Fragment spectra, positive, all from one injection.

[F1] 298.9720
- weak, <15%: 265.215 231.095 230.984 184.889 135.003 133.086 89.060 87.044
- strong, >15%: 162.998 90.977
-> Fragments with one fitting formula: 89.060 C4H9O2+, 87.044 C4H7O2+. Observed at 404 s.

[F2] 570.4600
- weak, <15%: 465.928 439.455 208.207 167.107 [C10H15O2+] 109.101 [C8H13+] 95.086 [C7H11+] 94.078 85.101 [C6H13+] 81.070 [C6H9+] 73.028 [C3H5O2+] 71.050 [C4H7O+]
- strong, >15%: 133.086 89.060 [C4H9O2+] 71.086 [C5H11+] 57.070 [C4H9+]
-> Tentatively CCCCCCCCCCCCCOCCOCCOCCOCCOCCOCCOCCOCCO or a related isomer (C29H60O9, [M+NH4]+). Class: Organooxygen compounds. Observed at 342 s.
Ranked candidates for C29H60O9 [M+NH4]+: CCCCCCCCCCCCCOCCOCCOCCOCCOCCOCCOCCOCCO: 0.52; CC(C)CCCCCCCCCCOCCOCCOCCOCCOCCOCCOCCOCCO: 0.05; CCCCCCCCCCCC(C)OCCOCCOCCOCCOCCOCCOCCOCCO: 0.04; none of these: 0.39

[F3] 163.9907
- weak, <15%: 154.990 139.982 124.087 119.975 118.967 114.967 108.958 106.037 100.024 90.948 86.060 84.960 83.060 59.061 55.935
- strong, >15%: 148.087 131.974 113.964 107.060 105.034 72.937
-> Likely inorganic or metal-containing ion. Observed at 467 s.

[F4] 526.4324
- weak, <15%: 490.589 372.189 351.067 255.255 223.064 177.112 85.101 [C6H13+] 69.070 [C5H9+] 57.070 [C4H9+] 56.924
- strong, >15%: 327.202 [C14H31O8+] 133.086 89.060 71.086 [C5H11+]
-> Tentatively CCCCCCCCCCCCCOCCOCCOCCOCCOCCOCCOCCO or a related isomer (C27H56O8, [M+NH4]+). Observed at 384 s.
Ranked candidates for C27H56O8 [M+NH4]+: CCCCCCCCCCCCCOCCOCCOCCOCCOCCOCCOCCO: 0.69; CC(C)CCCCCCCCCCOCCOCCOCCOCCOCCOCCOCCO: 0.04; none of these: 0.27

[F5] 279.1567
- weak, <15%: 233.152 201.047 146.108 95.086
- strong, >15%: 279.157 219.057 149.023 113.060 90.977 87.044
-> Tentative composition C14H24NaO4+. Observed at 460 s.

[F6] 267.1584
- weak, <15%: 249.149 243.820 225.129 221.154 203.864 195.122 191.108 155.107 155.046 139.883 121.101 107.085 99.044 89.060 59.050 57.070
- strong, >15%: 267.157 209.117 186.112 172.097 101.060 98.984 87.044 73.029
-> Fragments with one fitting formula: 155.107 C9H15O2+, 107.085 C8H11+, 89.060 C4H9O2+, 87.044 C4H7O2+, 73.029 C3H5O2+, 59.050 C3H7O+, 57.070 C4H9+. Observed at 352 s.

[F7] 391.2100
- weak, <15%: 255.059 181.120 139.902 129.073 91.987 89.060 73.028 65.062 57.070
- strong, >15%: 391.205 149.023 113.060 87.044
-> Fragments with one fitting formula: 113.060 C6H9O2+, 89.060 C4H9O2+, 87.044 C4H7O2+, 73.028 C3H5O2+, 57.070 C4H9+. Ranked ion formulas (unconfirmed): C22H31O6+ 0.21. Observed at 433 s.

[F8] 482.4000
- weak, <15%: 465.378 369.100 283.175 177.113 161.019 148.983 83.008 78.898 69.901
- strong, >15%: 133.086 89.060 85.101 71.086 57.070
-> Fragments with one fitting formula: 89.060 C4H9O2+, 85.101 C6H13+, 71.086 C5H11+, 57.070 C4H9+. Observed at 391 s.

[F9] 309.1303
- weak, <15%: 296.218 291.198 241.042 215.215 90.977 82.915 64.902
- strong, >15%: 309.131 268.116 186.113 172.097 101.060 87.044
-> Fragments with one fitting formula: 172.097 C8H14NO3+, 101.060 C5H9O2+, 87.044 C4H7O2+. Observed at 455 s.

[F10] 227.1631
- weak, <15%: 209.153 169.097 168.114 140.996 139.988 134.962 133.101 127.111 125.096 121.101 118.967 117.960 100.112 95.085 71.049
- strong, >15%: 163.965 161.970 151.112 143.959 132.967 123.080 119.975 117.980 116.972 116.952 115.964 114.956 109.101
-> Tentative composition C13H23O3+. This spectrum alone may not be enough to confirm it. Some main peaks are unassigned, so the spectrum may be mixed. Observed at 354 s.

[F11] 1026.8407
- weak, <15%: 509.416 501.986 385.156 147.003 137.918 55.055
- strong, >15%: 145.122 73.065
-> Fragments with one fitting formula: 145.122 C8H17O2+, 73.065 C4H9O+, 55.055 C4H7+. Observed at 435 s.

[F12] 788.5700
- weak, <15%: 753.919 580.591 199.114 131.070 [C6H11O3+] 117.091 [C6H13O2+] 115.075 [C6H11O2+] 89.060 [C4H9O2+] 87.044 [C4H7O2+] 83.099 57.034 [C3H5O+]
- strong, >15%: 59.050 [C3H7O+]
-> Tentative composition C39H82NO14+. Observed at 342 s.

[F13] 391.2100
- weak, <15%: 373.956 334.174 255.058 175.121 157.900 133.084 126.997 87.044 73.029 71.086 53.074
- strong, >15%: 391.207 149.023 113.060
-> Fragments with one fitting formula: 87.044 C4H7O2+, 73.029 C3H5O2+, 71.086 C5H11+. Observed at 456 s.

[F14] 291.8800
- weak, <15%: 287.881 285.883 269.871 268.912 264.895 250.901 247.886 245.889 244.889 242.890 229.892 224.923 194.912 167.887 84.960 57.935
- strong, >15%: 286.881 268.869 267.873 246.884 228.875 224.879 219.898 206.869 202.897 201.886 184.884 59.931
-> Likely inorganic or metal-containing ion. Observed at 466 s.

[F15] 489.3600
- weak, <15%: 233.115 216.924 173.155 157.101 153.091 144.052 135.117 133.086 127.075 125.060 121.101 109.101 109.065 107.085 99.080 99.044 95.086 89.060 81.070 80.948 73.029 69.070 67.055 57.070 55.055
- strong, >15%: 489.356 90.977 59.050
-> Fragments with one fitting formula: 157.101 C12H13+, 135.117 C10H15+, 125.060 C7H9O2+, 109.101 C8H13+, 107.085 C8H11+, 95.086 C7H11+, 89.060 C4H9O2+, 81.070 C6H9+, 73.029 C3H5O2+, 69.070 C5H9+, 67.055 C5H7+, 59.050 C3H7O+, 57.070 C4H9+, 55.055 C4H7+. Observed at 327 s.

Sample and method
Species: Homo sapiens
Acquired on: Q Exactive
Material: oral cavity swab
Method: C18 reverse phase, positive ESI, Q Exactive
Extract: ethanol-water (9:1)
Time: day 5
Keywords: SEED, untargeted metabolomics, fecal
Accession: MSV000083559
